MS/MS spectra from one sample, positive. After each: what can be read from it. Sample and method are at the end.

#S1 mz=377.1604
abundant, over 50%: 377.1595 [C20H25O7+ precursor] / 359.1519
less abundant, 15 to 50%: 313.1444 [C19H21O4+ (loss of CH2O2 + H2O)] / 331.1544 [C19H23O5+ (loss of CH2O2)] / 191.1072 [C12H15O2+ (loss of C8H10O5)] / 145.1014 [C11H13+] / 271.1339 [C17H19O3+ (loss of C3H6O4)] / 359.1141 / 99.0446 [C5H7O2+] / 299.1289 [C18H19O4+ (loss of C2H6O3)] / 95.0497 [C6H7O+] / 299.0926 [C17H15O5+ (loss of C3H10O2)] / 359.1877 / 109.0653 [C7H9O+] / 341.1393 [C20H21O5+ (loss of 2 H2O)] / 151.0759 [C9H11O2+] / 121.0654 [C8H9O+] / 345.1037
Which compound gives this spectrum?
C20H25O7+; most likely C20H24O7 as [M+H]+. No structure assigned. (p = 0.84). Elutes at 3.5 min.

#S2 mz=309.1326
abundant, over 50%: 309.1330 [C16H21O6+ precursor] / 291.1236 [C16H19O5+ (loss of H2O)] / 245.1168 / 203.1071 [C13H15O2+ (loss of C3H6O4)] / 231.1018 [C14H15O3+ (loss of C2H6O3)] / 273.1129 [C16H17O4+ (loss of 2 H2O)] / 263.1283 [C15H19O4+ (loss of CH2O2)] / 217.1221 [C14H17O2+ (loss of C2H4O4)]
less abundant, 15 to 50%: 249.1117 / 189.0910 [C12H13O2+ (loss of C4H8O4)] / 161.0961 [C11H13O+ (loss of C5H8O5)] / 291.0874 / 175.1118 [C12H15O+ (loss of C4H6O5)] / 231.1375 / 157.1014 [C12H13+ (loss of C4H8O6)] / 185.0963 [C13H13O+ (loss of C3H8O5)] / 159.1169 [C12H15+ (loss of C4H6O6)] / 175.0749
Best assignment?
C16H21O6+; most likely C16H20O6 as [M+H]+. No structure assigned. (p = 0.82). Elutes at 3.5 min.

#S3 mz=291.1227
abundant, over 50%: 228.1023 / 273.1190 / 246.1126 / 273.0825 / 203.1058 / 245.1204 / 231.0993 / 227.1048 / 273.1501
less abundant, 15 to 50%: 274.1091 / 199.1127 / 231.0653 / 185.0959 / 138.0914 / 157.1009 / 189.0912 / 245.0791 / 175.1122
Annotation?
Unknown. Elutes at 3.5 min.

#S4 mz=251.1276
abundant, over 50%: 251.1284 [C14H19O4+ precursor] / 233.1174 [C14H17O3+ (loss of H2O)] / 205.1228 [C13H17O2+ (loss of CH2O2)] / 233.1530 / 145.1014 [C11H13+ (loss of C3H6O4)] / 191.1069 [C12H15O2+ (loss of C2H4O2)]
less abundant, 15 to 50%: 187.1121 [C13H15O+ (loss of CH2O2 + H2O)] / 191.0704 [C11H11O3+ (loss of C3H8O)] / 233.0807 / 159.1174 [C12H15+ (loss of C2H4O4)] / 173.0965 [C12H13O+ (loss of C2H6O3)] / 163.1119 [C11H15O+ (loss of C3H4O3)] / 133.1013 [C10H13+ (loss of C4H6O4)] / 149.0966 [C10H13O+ (loss of C4H6O3)] / 177.0914 [C11H13O2+ (loss of C3H6O2)] / 205.0856 / 187.1481 / 135.0807 [C9H11O+ (loss of C5H8O3)]
What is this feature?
C14H19O4+; most likely C14H18O4 as [M+H]+. No structure assigned. (p = 0.83). Elutes at 3.6 min.

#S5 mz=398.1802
abundant, over 50%: 363.1811 / 345.1703 / 363.1435 [C19H23O7+ (loss of H2O + NH3)] / 317.1388 [C18H21O5+ (loss of CH7NO3)]
less abundant, 15 to 50%: 327.1599 / 299.1648 / 345.1332 [C19H21O6+ (loss of 2 H2O + NH3)] / 317.1754 / 381.1553 [C19H25O8+ (loss of NH3)] / 335.1495 [C18H23O6+ (loss of CH5NO2)] / 299.1281 [C18H19O4+ (loss of CH9NO4)] / 303.1231 [C17H19O5+ (loss of C2H9NO3)] / 303.1599 [C18H23O4+ (loss of CH5NO4)] / 285.1491 [C18H21O3+ (loss of CH7NO5)] / 321.1336 [C17H21O6+ (loss of C2H7NO2)] / 271.1335 [C17H19O3+ (loss of C2H9NO5)] / 363.1065 / 259.1340 [C16H19O3+ (loss of C3H9NO5)]
Annotation?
C19H28NO8+; most likely C19H24O8 as [M+NH4]+. No structure assigned. (p = 0.95). Elutes at 3.6 min.

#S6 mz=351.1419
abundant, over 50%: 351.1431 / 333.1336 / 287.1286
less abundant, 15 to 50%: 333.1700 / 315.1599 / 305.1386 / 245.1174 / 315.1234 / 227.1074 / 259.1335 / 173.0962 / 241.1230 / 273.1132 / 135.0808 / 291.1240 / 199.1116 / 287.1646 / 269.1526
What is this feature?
Ion formula probably C14H27N2O4S2+. The call may need more than this one scan. Elutes at 3.6 min.

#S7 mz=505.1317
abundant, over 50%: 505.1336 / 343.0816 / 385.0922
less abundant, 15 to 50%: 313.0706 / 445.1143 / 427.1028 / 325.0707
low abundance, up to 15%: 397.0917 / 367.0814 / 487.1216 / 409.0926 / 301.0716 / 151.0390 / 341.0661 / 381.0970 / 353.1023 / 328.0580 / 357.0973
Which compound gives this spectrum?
Neutral losses: H2O to 487.1216, C6H12O6 to 325.0707. Tentative formulas, best first: C22H26NaO12+ (score 0.73, explains 97%); C28H25O7S+ (score 0.25, explains 94%). Top candidate: [M+Na]+ of C22H26O12. Assuming C22H26NaO12+: assigned ions: 487.1216 C22H24NaO11+, 445.1143 C22H21O10+, 325.0707 C16H14NaO6+, 301.0716 C16H13O6+, 151.0390 C8H7O3+. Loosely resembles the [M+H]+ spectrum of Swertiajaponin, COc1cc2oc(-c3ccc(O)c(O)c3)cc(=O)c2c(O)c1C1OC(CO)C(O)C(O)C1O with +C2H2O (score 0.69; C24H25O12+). Elutes at 3.7 min.

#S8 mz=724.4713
abundant, over 50%: 89.0603 [C4H9O2+] / 133.0862 [C6H13O3+]
less abundant, 15 to 50%: 177.1127 [C8H17O4+] / 87.0448 [C4H7O2+]
low abundance, up to 15%: 99.0811 [C6H11O+] / 81.0705 [C6H9+] / 131.0713 [C6H11O3+] / 143.1069 [C8H15O2+] / 187.1334 [C10H19O3+] / 678.2451 / 327.3214 / 289.6910 / 262.8717 / 107.0401 / 88.8984
What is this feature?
Ion formula probably C32H70NO16+. (p = 0.59). Elutes at 3.7 min.
Structure candidates for C32H66O16 [M+NH4]+, most likely first: OCCOCCOCCOCCOCCOCCOCCOCCCCOCCOCCOCCOCCOCCOCCOCCO (in silico) (11%); CCOCCOCCOCCOCCOCCOCCOCCOCCOCCOCCOCCOCCOCCOCCOCCO (4%); not listed (85%)

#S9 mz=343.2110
abundant, over 50%: 205.1226 / 179.1069 [C11H15O2+ (loss of C7H16O4)] / 251.1279 / 289.1797 [C18H25O3+ (loss of 3 H2O)] / 221.1538 [C14H21O2+ (loss of C4H10O4)] / 107.0860 [C8H11+] / 139.0755 [C8H11O2+] / 149.0963 [C10H13O+ (loss of C8H18O5)] / 217.1589 [C15H21O+ (loss of C3H10O5)] / 233.1174 / 261.1850 [C17H25O2+ (loss of CH6O4)] / 307.1903 [C18H27O4+ (loss of 2 H2O)] / 159.1171 [C12H15+ (loss of C6H16O6)] / 165.0912 [C10H13O2+ (loss of C8H18O4)]
less abundant, 15 to 50%: 195.1381 [C12H19O2+ (loss of C6H12O4)] / 263.1644 [C16H23O3+ (loss of C2H8O3)] / 187.1120 [C13H15O+ (loss of C5H16O5)] / 245.1540 [C16H21O2+ (loss of C2H10O4)]
What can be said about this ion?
C18H31O6+; most likely C18H30O6 as [M+H]+. No structure assigned. (p = 0.91). Elutes at 3.7 min.

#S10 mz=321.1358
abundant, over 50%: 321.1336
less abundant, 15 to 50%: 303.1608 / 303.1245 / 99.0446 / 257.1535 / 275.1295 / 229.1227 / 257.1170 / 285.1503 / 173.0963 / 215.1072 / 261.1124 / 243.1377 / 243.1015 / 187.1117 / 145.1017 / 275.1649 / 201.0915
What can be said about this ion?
Fragments with one fitting formula: 145.1017 C11H13+, 99.0446 C5H7O2+. Elutes at 3.8 min.

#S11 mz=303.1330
abundant, over 50%: 257.1296 [C15H17N2O2+ (loss of CH2O2)] / 285.1233 [C16H17N2O3+ (loss of H2O)]
less abundant, 15 to 50%: 268.1629 / 243.1122 / 229.1338 [C14H17N2O+ (loss of C2H2O3)] / 250.1520
low abundance, up to 15%: 204.1464 / 285.0764 / 232.1416 / 257.0819 [C15H13O4+ (loss of CH6N2)] / 243.0647 / 257.1543 / 222.1581 / 243.1389 / 285.1507 / 93.0581 / 211.1125 [C15H15O+ (loss of CH4N2O3)] / 239.1442
What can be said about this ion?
C16H19N2O4+; most likely C16H18N2O4 as [M+H]+. No structure assigned. (p = 0.88). Elutes at 3.8 min.
Structure candidates for C16H18N2O4 [M+H]+, most likely first: C=CC1=C(C)C(=CC2=C(C)C(CCC(=O)O)C(=O)N2)NC1=O (10%); C=CC1=C(C)C(=O)NC1=CC1=C(C)C(CCC(=O)O)C(=O)N1 (5%); not listed (85%)

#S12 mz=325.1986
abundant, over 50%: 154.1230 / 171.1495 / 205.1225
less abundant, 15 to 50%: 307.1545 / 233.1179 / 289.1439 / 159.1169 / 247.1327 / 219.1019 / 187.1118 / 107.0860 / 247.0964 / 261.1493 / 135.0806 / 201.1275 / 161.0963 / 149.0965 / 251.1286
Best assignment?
Fragments with one fitting formula: 159.1169 C12H15+, 107.0860 C8H11+. Elutes at 3.8 min.

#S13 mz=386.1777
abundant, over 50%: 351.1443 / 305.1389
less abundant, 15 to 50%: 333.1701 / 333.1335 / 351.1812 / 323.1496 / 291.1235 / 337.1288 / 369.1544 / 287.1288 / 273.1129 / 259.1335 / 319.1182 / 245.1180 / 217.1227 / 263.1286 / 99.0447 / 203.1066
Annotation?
Reads as calcium adduct ion (CaC18H33NO3Cl+). (p = 0.56). Elutes at 3.8 min.

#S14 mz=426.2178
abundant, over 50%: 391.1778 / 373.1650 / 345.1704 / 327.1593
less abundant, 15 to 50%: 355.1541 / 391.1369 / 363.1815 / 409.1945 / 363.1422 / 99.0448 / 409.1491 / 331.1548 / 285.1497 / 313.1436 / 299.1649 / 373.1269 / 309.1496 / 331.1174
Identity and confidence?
Fragments with one fitting formula: 99.0448 C5H7O2+. Elutes at 3.8 min.

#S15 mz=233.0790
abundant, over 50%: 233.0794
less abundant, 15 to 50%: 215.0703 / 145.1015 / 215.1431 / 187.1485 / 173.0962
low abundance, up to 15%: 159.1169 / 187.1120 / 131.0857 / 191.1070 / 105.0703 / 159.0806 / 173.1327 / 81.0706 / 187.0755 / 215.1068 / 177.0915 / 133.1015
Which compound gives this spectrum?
C11H14NaO4+; most likely C11H14O4 as [M+Na]+. No structure assigned. Elutes at 3.9 min.

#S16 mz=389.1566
abundant, over 50%: 389.1578 [C19H26NaO7+ precursor]
less abundant, 15 to 50%: 371.1916 / 371.1488 [C19H24NaO6+ (loss of H2O)] / 204.0652 / 109.0654 [C7H9O+] / 325.1494 / 95.0861 [C7H11+] / 283.1334 [C18H19O3+ (loss of CH7NaO4)] / 119.0860 [C9H11+] / 353.1763 / 371.2300 / 325.1800 / 201.0912 [C13H13O2+ (loss of C6H13NaO5)] / 135.0807 [C9H11O+] / 121.0653 [C8H9O+]
low abundance, up to 15%: 145.1015 [C11H13+] / 343.1554 / 343.1905
Best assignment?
Ion formula probably C19H26NaO7+. This scan alone may not settle the call. (p = 0.73). Elutes at 3.9 min.

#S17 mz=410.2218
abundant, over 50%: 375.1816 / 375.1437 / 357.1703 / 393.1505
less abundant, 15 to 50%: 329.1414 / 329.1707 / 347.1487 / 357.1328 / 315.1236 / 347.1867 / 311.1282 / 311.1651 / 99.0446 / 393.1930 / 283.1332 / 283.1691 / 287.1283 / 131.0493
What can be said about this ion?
Fragments with one fitting formula: 99.0446 C5H7O2+. Elutes at 3.9 min.

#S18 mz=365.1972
abundant, over 50%: 99.0446 [C5H7O2+] / 347.1862 [C20H27O5+ (loss of H2O)] / 365.1966 [C20H29O6+ precursor] / 347.1489 / 329.1759 [C20H25O4+ (loss of 2 H2O)] / 301.1445 [C18H21O4+ (loss of C2H8O2)] / 329.1384 / 319.1546 [C18H23O5+ (loss of C2H6O)] / 241.1224 / 301.1808 [C19H25O3+ (loss of CH2O2 + H2O)] / 135.0807 [C9H11O+]
less abundant, 15 to 50%: 283.1699 [C19H23O2+ (loss of CH6O4)] / 287.1284 [C17H19O4+ (loss of C3H10O2)] / 161.0966 [C11H13O+] / 213.1275 [C15H17O+ (loss of C5H12O5)] / 105.0703 [C8H9+] / 157.1012 [C12H13+] / 187.1117 [C13H15O+ (loss of C7H14O5)]
Which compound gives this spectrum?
Ion formula probably C20H29O6+. (p = 0.84). Elutes at 3.9 min.

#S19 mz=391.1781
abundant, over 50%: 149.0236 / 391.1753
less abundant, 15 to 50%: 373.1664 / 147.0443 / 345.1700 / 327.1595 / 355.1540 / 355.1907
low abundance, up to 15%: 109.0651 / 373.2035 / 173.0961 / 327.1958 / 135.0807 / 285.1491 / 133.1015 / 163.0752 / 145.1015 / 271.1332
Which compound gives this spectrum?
Fragments with one fitting formula: 145.1015 C11H13+, 133.1015 C10H13+, 109.0651 C7H9O+. Elutes at 3.9 min.

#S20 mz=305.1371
abundant, over 50%: 305.1379 [C15H22NaO5+ precursor]
less abundant, 15 to 50%: 287.1291 / 245.1166 [C13H18NaO3+ (loss of C2H4O2)] / 259.1328 / 287.1649 / 199.1118 [C14H15O+ (loss of CH7NaO4)] / 241.1226
low abundance, up to 15%: 287.0932 / 217.1216 [C12H18NaO2+ (loss of C3H4O3)] / 245.0802 [C12H14NaO4+ (loss of C3H8O)] / 213.1276 [C15H17O+ (loss of H5NaO4)] / 157.1013 [C12H13+ (loss of C3H9NaO5)] / 245.1532 / 227.1055 [C13H16NaO2+ (loss of C2H6O3)] / 171.1170 [C13H15+ (loss of C2H7NaO5)] / 259.0969 / 227.1425 [C14H20NaO+ (loss of CH2O4)] / 145.1012 [C11H13+ (loss of C4H9NaO5)]
Annotation?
Ion formula probably C15H22NaO5+. This ion alone may not settle the call. (p = 0.84). Elutes at 3.9 min.

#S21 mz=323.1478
abundant, over 50%: 323.1484 [C17H23O6+ precursor] / 278.1754 / 305.1389 [C17H21O5+ (loss of H2O)] / 259.1337 [C16H19O3+ (loss of CH2O2 + H2O)] / 217.1226 [C14H17O2+ (loss of C3H6O4)]
less abundant, 15 to 50%: 305.1752 / 245.1174 [C15H17O3+ (loss of C2H6O3)] / 203.1069 [C13H15O2+ (loss of C4H8O4)] / 287.1285 [C17H19O4+ (loss of 2 H2O)] / 263.1286 [C15H19O4+ (loss of C2H4O2)] / 189.1280 [C13H17O+ (loss of C4H6O5)] / 287.1645 / 161.0962 [C11H13O+ (loss of C6H10O5)] / 277.1442 [C16H21O4+ (loss of CH2O2)] / 157.1012 [C12H13+ (loss of C5H10O6)] / 173.0967 [C12H13O+ (loss of C5H10O5)] / 199.1119 [C14H15O+ (loss of C3H8O5)] / 175.1118 [C12H15O+ (loss of C5H8O5)]
What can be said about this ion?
C17H23O6+; most likely C17H22O6 as [M+H]+. No structure assigned. (p = 0.88). Elutes at 3.9 min.

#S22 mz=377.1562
abundant, over 50%: 377.1597 [C18H26NaO7+ precursor]
less abundant, 15 to 50%: 359.1501 / 359.1876 / 313.1816 / 313.1446 / 341.1769 / 271.1343 [C17H19O3+ (loss of CH7NaO4)] / 331.1555 / 173.0967 [C12H13O+] / 299.1299 [C18H19O4+ (loss of H7NaO3)] / 107.0861 [C8H11+] / 175.1122 [C12H15O+] / 161.0960 [C11H13O+] / 133.1018 [C10H13+] / 159.1171 [C12H15+] / 119.0860 [C9H11+] / 331.1922 / 341.1389
Best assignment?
Ion formula probably C18H26NaO7+. This ion alone may not settle the call. (p = 0.59). Elutes at 4.0 min.

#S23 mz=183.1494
abundant, over 50%: 156.1385 [C9H18NO+ (loss of HCN)] / 100.0762 [C5H10NO+ (loss of C5H9N)]
less abundant, 15 to 50%: 123.0809 [C8H11O+ (loss of C2H8N2)] / 95.0861 [C7H11+ (loss of C3H8N2O)] / 81.0706 [C6H9+ (loss of C4H10N2O)]
low abundance, up to 15%: 105.0705 [C8H9+ (loss of C2H10N2O)] / 107.0859 [C8H11+ (loss of C2H8N2O)] / 109.1017 [C8H13+ (loss of C2H6N2O)] / 137.0966 [C9H13O+ (loss of CH6N2)] / 119.0861 [C9H11+ (loss of CH8N2O)] / 85.0652 [C5H9O+ (loss of C5H10N2)] / 147.1169 / 183.1507 [C10H19N2O+ precursor] / 113.9643 / 165.1274 / 121.1014 [C9H13+ (loss of CH6N2O)] / 109.0655 [C7H9O+ (loss of C3H10N2)] / 165.0916
Identity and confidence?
C10H19N2O+; most likely C10H18N2O as [M+H]+. No structure assigned. (p = 0.74). Elutes at 4.0 min.

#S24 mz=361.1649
abundant, over 50%: 361.1644 [C20H25O6+ precursor]
less abundant, 15 to 50%: 131.0495 [C9H7O+] / 343.1546 [C20H23O5+ (loss of H2O)] / 343.1183 / 315.1600 [C19H23O4+ (loss of CH2O2)] / 255.1374 / 297.1489 [C19H21O3+ (loss of CH2O2 + H2O)] / 135.0807 [C9H11O+] / 343.1914 / 301.1445 [C18H21O4+ (loss of C2H4O2)] / 283.1335 [C18H19O3+ (loss of C2H6O3)] / 325.1810 / 325.1436 [C20H21O4+ (loss of 2 H2O)] / 241.1213 / 145.1015 [C11H13+] / 227.1066 [C15H15O2+ (loss of C5H10O4)] / 119.0857 [C9H11+] / 161.0960 [C11H13O+]
What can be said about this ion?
C20H25O6+; most likely C20H24O6 as [M+H]+. No structure assigned. (p = 0.72). Elutes at 4.0 min.

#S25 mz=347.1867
abundant, over 50%: 329.1755 [C20H25O4+ (loss of H2O)] / 131.0495 [C9H7O+] / 347.1859 [C20H27O5+ precursor]
less abundant, 15 to 50%: 329.1388 / 283.1697 [C19H23O2+ (loss of CH2O2 + H2O)] / 301.1447 [C18H21O4+ (loss of C2H6O)] / 301.1805 [C19H25O3+ (loss of CH2O2)] / 111.0444 [C6H7O2+] / 269.1183 [C17H17O3+ (loss of C3H10O2)] / 201.1127 [C10H17O4+ (loss of C10H10O)] / 311.1646 [C20H23O3+ (loss of 2 H2O)] / 255.1374 / 129.0550 [C6H9O3+] / 283.1337 [C18H19O3+ (loss of C2H8O2)] / 269.1545 [C18H21O2+ (loss of C2H6O3)] / 287.1302 / 311.1286 / 241.1215
Identity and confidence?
Ion formula probably C20H27O5+. (p = 0.84). Elutes at 4.1 min.

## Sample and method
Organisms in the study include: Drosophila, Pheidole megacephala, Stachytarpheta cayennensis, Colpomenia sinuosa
MS platform: Q Exactive
Sample metadata: latitude and longitude as deposited: 21.62 N, 158.01 W; extract: methanol (100%); material: seawater dissolved organic matter; method: C18 reverse phase, positive mode, Q Exactive
Data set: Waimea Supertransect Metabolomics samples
